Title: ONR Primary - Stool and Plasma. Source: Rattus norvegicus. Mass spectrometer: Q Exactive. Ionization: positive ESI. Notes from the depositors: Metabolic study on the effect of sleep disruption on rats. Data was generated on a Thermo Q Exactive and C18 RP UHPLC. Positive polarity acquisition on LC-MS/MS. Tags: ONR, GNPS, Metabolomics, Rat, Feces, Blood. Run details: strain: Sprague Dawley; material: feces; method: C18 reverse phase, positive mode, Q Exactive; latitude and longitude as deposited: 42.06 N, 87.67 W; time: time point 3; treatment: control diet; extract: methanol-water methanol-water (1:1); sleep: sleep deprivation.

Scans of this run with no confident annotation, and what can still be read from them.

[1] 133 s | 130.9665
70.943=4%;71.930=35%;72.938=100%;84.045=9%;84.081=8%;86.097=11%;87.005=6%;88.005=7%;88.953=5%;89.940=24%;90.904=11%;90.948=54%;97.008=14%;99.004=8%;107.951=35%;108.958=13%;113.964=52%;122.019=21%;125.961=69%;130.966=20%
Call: Reads as inorganic or metal-containing ion. Estimated probability 0.80.

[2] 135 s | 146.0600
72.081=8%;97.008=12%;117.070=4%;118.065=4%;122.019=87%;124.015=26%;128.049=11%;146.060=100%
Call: Composition C9H8NO+; not identified further.

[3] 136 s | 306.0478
166.032=3% [C8H8NOS+];246.170=5%;258.044=16% [C13H9ClN3O+ (loss of CH4S)];263.038=4%;291.023=20% [C13H10ClN3OS+•];306.047=100% [C14H13ClN3OS+ precursor]
Call: Ion formula probably C14H13ClN3OS+. Estimated probability 0.55.
